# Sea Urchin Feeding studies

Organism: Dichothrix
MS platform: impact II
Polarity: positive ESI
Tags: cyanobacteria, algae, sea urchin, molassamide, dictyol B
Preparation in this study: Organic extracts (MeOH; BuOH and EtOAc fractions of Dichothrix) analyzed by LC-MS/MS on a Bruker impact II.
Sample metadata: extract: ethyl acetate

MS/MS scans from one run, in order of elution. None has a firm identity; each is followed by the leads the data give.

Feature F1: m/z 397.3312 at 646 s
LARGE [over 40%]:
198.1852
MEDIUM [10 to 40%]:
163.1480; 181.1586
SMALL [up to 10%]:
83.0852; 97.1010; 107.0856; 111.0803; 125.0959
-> Best ion formula, uncertain: C24H45O4+. Another ion of the same compound would help confirm this. Much of the strong signal is not assigned to this ion.

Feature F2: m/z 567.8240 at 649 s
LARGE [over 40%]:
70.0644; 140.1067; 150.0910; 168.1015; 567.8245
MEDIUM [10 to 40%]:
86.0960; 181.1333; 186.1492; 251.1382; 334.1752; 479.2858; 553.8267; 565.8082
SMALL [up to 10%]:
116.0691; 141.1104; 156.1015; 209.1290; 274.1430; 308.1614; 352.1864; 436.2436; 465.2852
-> Fragments with one fitting formula: 156.1015 C8H14NO2+, 150.0910 C9H12NO+, 140.1067 C8H14NO+, 86.0960 C5H12N+, 70.0644 C4H8N+. Possible markers: 86.0960 (leucine or isoleucine immonium), 70.0644 (proline immonium). No confident formula. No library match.

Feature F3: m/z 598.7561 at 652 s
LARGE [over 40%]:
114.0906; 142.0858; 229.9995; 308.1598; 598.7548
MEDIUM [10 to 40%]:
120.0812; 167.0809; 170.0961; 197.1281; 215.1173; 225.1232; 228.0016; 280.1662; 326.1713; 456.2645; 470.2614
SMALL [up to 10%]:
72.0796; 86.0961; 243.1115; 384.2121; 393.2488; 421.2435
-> Fragments with one fitting formula: 170.0961 C12H12N+, 167.0809 C8H11N2O2+, 142.0858 C7H12NO2+, 86.0961 C5H12N+. Possible markers: 86.0961 (leucine or isoleucine immonium). No confident formula. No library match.

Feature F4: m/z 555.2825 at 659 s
LARGE [over 40%]:
237.2207 [C16H29O+]; 311.2574 [C19H35O3+]; 329.2682 [C19H37O4+]
MEDIUM [10 to 40%]:
81.0695 [C6H9+]; 95.0852 [C7H11+]; 97.1007 [C7H13+]; 121.1005 [C9H13+]; 135.1165 [C10H15+]; 150.0911; 219.2103 [C16H27+]; 238.2243; 255.2310 [C16H31O2+]
SMALL [up to 10%]:
107.0851 [C8H11+]; 109.1002 [C8H13+]; 142.0856; 153.1329; 170.1182
-> Ion C25H47O11S+, likely [M+H]+ of C25H46O11S; structure open.

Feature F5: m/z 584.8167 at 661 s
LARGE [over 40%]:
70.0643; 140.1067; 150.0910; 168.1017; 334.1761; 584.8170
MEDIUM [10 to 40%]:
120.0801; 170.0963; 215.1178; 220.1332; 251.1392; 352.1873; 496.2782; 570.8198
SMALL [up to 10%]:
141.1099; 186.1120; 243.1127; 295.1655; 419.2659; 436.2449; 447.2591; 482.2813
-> Fragments with one fitting formula: 170.0963 C12H12N+, 168.1017 C9H14NO2+, 150.0910 C9H12NO+, 140.1067 C8H14NO+, 120.0801 C8H10N+, 70.0643 C4H8N+. Possible markers: 70.0643 (proline immonium). No confident formula. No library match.

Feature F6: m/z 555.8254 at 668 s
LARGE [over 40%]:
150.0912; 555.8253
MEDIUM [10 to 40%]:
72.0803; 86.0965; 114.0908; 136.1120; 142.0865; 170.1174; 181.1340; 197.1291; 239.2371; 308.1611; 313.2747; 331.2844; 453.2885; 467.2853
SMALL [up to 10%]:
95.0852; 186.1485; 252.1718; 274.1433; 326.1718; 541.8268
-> Fragments with one fitting formula: 170.1174 C9H16NO2+, 150.0912 C9H12NO+, 142.0865 C7H12NO2+, 136.1120 C9H14N+, 114.0908 C6H12NO+, 95.0852 C7H11+, 86.0965 C5H12N+, 72.0803 C4H10N+. No confident formula. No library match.

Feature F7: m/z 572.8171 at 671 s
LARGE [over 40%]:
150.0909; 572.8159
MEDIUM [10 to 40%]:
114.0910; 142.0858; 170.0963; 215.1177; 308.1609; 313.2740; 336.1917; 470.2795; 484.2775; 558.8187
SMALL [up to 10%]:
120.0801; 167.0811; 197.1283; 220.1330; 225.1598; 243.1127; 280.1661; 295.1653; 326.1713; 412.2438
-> Fragments with one fitting formula: 170.0963 C12H12N+, 167.0811 C8H11N2O2+, 150.0909 C9H12NO+, 142.0858 C7H12NO2+, 120.0801 C8H10N+, 114.0910 C6H12NO+. No confident formula. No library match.

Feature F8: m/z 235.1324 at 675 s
LARGE [over 40%]:
235.1322 [C14H19O3+ (precursor)]
MEDIUM [10 to 40%]:
91.0537 [C7H7+]; 95.0847 [C7H11+]; 233.1902
SMALL [up to 10%]:
67.0538 [C5H7+]; 79.0536 [C6H7+]; 83.0485 [C5H7O+]; 119.0852 [C9H11+]; 123.0799 [C8H11O+]; 129.0692 [C10H9+]; 131.0858 [C10H11+]; 133.1012 [C10H13+]; 135.1163 [C10H15+]; 142.0772 [C11H10+•]; 147.1160 [C11H15+ loss of C3H4O3]; 149.1321 [C11H17+ loss of C3H2O3]; 159.0798 [C11H11O+ loss of C3H8O2]; 161.0950 [C11H13O+ loss of C3H6O2]; 175.1103 [C12H15O+ loss of C2H4O2]; 207.1745
-> Ion formula C14H19O3+; adduct and structure open.

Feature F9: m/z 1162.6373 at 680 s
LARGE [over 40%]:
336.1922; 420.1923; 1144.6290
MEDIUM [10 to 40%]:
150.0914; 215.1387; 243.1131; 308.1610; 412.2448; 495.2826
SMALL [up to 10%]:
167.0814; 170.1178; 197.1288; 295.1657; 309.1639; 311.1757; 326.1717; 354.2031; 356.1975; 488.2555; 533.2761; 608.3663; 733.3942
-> Neutral losses: H2O to 1144.6290. Fragments with one fitting formula: 167.0814 C8H11N2O2+, 150.0914 C9H12NO+. No confident formula. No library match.

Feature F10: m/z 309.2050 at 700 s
LARGE [over 40%]:
137.0599 [C8H9O2+]; 277.1805
MEDIUM [10 to 40%]:
81.0695 [C6H9+]; 109.0645 [C7H9O+]
SMALL [up to 10%]:
105.0695 [C8H9+]; 111.0435 [C6H7O2+]; 121.1013 [C9H13+]; 133.1016 [C10H13+]
-> Ion C18H29O4+, likely [M+H]+ of C18H28O4; structure open.

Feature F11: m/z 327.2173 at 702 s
LARGE [over 40%]:
137.0591 [C8H9O2+]; 277.1790 [C17H25O3+ loss of CH6O2]
MEDIUM [10 to 40%]:
81.0692 [C6H9+]
SMALL [up to 10%]:
93.0694 [C7H9+]; 109.0645 [C7H9O+]; 111.0439 [C6H7O2+]; 121.1008 [C9H13+]; 125.0595; 133.1005 [C10H13+]; 138.0634; 145.1003; 147.1156; 151.0753 [C9H11O2+]; 161.0951 [C11H13O+]; 175.1113
-> Best ion formula, uncertain: C18H31O5+.
Ranked candidates for C18H30O5 [M+H]+: 11-(2-methoxy-3,4-dimethyl-5-oxofuran-2-yl)undecanoic acid, COC1(CCCCCCCCCCC(=O)O)OC(=O)C(C)=C1C (0.23); COC(=O)CCCCCCCCCCC1(O)OC(=O)C(C)=C1C (0.06); none of these (0.71)

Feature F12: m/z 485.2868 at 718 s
LARGE [over 40%]:
313.2737 [C19H37O3+]
MEDIUM [10 to 40%]:
98.9838 [H4O4P+]; 155.0102 [C3H8O5P+]
SMALL [up to 10%]:
71.0848 [C5H11+]; 95.0847 [C7H11+]; 236.2026; 449.2652 [C22H42O7P+ loss of 2 H2O]
-> Tentatively the lipid LPG 16:0 (C22H45O9P, [M+H]+).

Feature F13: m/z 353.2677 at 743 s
LARGE [over 40%]:
81.0693 [C6H9+]; 93.0693 [C7H9+]; 95.0850 [C7H11+]; 261.2213 [C18H29O+ loss of C3H8O3]; 353.2685 [C21H37O4+ (precursor)]
MEDIUM [10 to 40%]:
67.0538 [C5H7+]; 105.0696 [C8H9+]; 107.0850 [C8H11+]; 109.1010 [C8H13+]; 121.1006 [C9H13+]; 131.0851 [C10H11+]; 135.1165 [C10H15+]; 145.1009 [C11H13+]; 149.1318 [C11H17+]; 163.1481 [C12H19+]; 243.2111
SMALL [up to 10%]:
83.0852 [C6H11+]; 137.1321 [C10H17+]; 187.1482 [C14H19+]; 335.2594
-> Tentatively the lipid MG 18:3 (C21H36O4, [M+H]+).

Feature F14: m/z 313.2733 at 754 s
LARGE [over 40%]:
313.2740 [C19H37O3+ (precursor)]
MEDIUM [10 to 40%]:
95.0853 [C7H11+]; 311.2576
SMALL [up to 10%]:
81.0692 [C6H9+]; 85.1006 [C6H13+]; 109.1012 [C8H13+]; 121.1011 [C9H13+]; 123.1167 [C9H15+]; 237.2204 [C16H29O+ loss of C3H8O2]
-> Ion formula C19H37O3+; adduct and structure open.

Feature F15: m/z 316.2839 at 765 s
LARGE [over 40%]:
106.0857 [C4H12NO2+]; 316.2845 [C18H38NO3+ (precursor)]
MEDIUM [10 to 40%]:
81.0694 [C6H9+]; 88.0752 [C4H10NO+]; 95.0852 [C7H11+]; 107.0874; 109.1009 [C8H13+]; 131.0853 [C10H11+]; 135.0806 [C9H11O+]; 255.2325
SMALL [up to 10%]:
70.0645 [C4H8N+]; 119.0852 [C9H11+]; 145.1014 [C11H13+]; 149.0959 [C10H13O+]; 159.1171 [C12H15+]; 299.2578 [C18H35O3+ loss of NH3]
-> Tentatively N,N-bis(2-hydroxyethyl)tetradecanamide, CCCCCCCCCCCCCC(=O)N(CCO)CCO or a related isomer (C18H37NO3, [M+H]+).
Ranked candidates for C18H37NO3 [M+H]+: N,N-bis(2-hydroxyethyl)tetradecanamide, CCCCCCCCCCCCCC(=O)N(CCO)CCO (0.70); none of these (0.30)

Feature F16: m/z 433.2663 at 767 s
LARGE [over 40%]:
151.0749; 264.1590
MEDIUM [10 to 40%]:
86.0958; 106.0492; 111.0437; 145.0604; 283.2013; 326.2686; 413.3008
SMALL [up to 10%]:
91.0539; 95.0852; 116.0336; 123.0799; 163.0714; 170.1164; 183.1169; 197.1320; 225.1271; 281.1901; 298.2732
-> Fragments with one fitting formula: 145.0604 C5H9N2O3+, 111.0437 C6H7O2+, 106.0492 C3H8NO3+, 91.0539 C7H7+, 86.0958 C5H12N+. Possible markers: 86.0958 (leucine or isoleucine immonium). No confident formula. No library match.

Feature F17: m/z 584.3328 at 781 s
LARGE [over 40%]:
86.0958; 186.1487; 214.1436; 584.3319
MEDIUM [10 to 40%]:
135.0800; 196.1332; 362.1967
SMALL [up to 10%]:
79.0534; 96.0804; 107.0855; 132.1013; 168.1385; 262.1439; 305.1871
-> Fragments with one fitting formula: 135.0800 C9H11O+, 132.1013 C6H14NO2+, 107.0855 C8H11+, 96.0804 C6H10N+, 86.0958 C5H12N+, 79.0534 C6H7+. Possible markers: 86.0958 (leucine or isoleucine immonium). No confident formula. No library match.

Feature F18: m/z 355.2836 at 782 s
LARGE [over 40%]:
137.0595 [C8H9O2+]; 263.2378; 305.2109
MEDIUM [10 to 40%]:
81.0695 [C6H9+]; 95.0849 [C7H11+]; 107.0852 [C8H11+]; 109.1008 [C8H13+]; 121.1010 [C9H13+]; 123.1167 [C9H15+]; 133.1016 [C10H13+]; 245.2271
SMALL [up to 10%]:
67.0534 [C5H7+]; 119.0855 [C9H11+]; 138.0628; 147.1169 [C11H15+]; 149.1322 [C11H17+]; 151.1490; 161.1323 [C12H17+]; 163.1488; 165.1637 [C12H21+]; 175.1471 [C13H19+]; 355.2832 [C21H39O4+ (precursor)]
-> Ion formula C21H39O4+; adduct and structure open.

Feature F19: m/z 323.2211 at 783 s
LARGE [over 40%]:
137.0592 [C8H9O2+]; 305.2108 [C19H29O3+ loss of H2O]
MEDIUM [10 to 40%]:
81.0691 [C6H9+]; 109.0642 [C7H9O+]; 277.2163 [C18H29O2+ loss of CH2O2]; 321.2422
SMALL [up to 10%]:
95.0848 [C7H11+]; 111.0433 [C6H7O2+]; 123.0803 [C8H11O+]; 135.0802 [C9H11O+]; 138.0629; 149.0960; 151.1113 [C10H15O+]; 161.0960; 259.2052 [C18H27O+ loss of CH2O2 + H2O]
-> Ion C19H31O4+, likely [M+H]+ of C19H30O4; structure open.

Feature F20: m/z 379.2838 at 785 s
LARGE [over 40%]:
287.2382; 379.2844 [C23H39O4+ (precursor)]
MEDIUM [10 to 40%]:
93.0692 [C7H9+]; 105.0693 [C8H9+]; 109.1011 [C8H13+]; 119.0853 [C9H11+]; 121.1013 [C9H13+]; 133.1014 [C10H13+]; 147.1167 [C11H15+]; 157.1007 [C12H13+]; 171.1162 [C13H15+]; 203.1788 [C15H23+]; 269.2264 [C20H29+]; 317.1183; 347.2573 [C22H35O3+ loss of CH4O]; 377.2302
SMALL [up to 10%]:
143.0854 [C11H11+]; 161.0964 [C11H13O+]; 175.1490; 185.1328 [C14H17+]; 245.2276
-> Ion formula C23H39O4+; adduct and structure open. Likely class: Glycerolipids.

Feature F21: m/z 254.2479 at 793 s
LARGE [over 40%]:
254.2480 [C16H32NO+ (precursor)]
MEDIUM [10 to 40%]:
74.0957 [C4H12N+]; 142.1225 [C8H16NO+]
SMALL [up to 10%]:
95.0844 [C7H11+]; 105.0699 [C8H9+]; 170.1529 [C10H20NO+ loss of C6H12]
-> Ion C16H32NO+, likely [M+H]+ of C16H31NO; structure open.

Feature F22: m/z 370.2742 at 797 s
LARGE [over 40%]:
187.1115 [C13H15O+]
MEDIUM [10 to 40%]:
171.0803 [C12H11O+]; 213.1268 [C15H17O+]; 370.2732 [C24H36NO2+ (precursor)]
SMALL [up to 10%]:
105.0704 [C8H9+]; 143.0842
-> Best ion formula, uncertain: C24H36NO2+.
